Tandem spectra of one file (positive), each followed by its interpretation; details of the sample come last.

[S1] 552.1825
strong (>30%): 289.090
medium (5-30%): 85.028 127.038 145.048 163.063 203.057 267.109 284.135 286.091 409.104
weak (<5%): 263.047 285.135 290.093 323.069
Candidate ion formulas, none certain: C27H31NNaO10+, score 0.10. Retention 37 s.

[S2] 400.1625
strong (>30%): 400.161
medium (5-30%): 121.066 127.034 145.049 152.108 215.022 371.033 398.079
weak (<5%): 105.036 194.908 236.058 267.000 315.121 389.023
Ion formula C18H26NO9+; adduct and structure open. This scan alone may not settle the call. Retention 70 s.

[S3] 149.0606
strong (>30%): 149.061 [precursor]
medium (5-30%): 75.102 89.038 [C7H5+] 107.049 [C7H7O+]
weak (<5%): 78.045 117.031 124.054 132.014
Ion formula probably C9H9O2+. This scan alone may not settle the call. Retention 92 s.

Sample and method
Sample origin: Citrus sinensis
Instrument: maXis 4G
Preparation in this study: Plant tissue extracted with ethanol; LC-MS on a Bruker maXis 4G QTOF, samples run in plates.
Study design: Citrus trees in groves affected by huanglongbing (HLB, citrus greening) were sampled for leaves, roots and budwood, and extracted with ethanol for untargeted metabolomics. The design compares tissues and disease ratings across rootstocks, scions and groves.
This injection: genotype: rootstock: Swingle; hlb disease rating: 1.5; strain: Hamlin; material: Budwood; health: Survivor
Study: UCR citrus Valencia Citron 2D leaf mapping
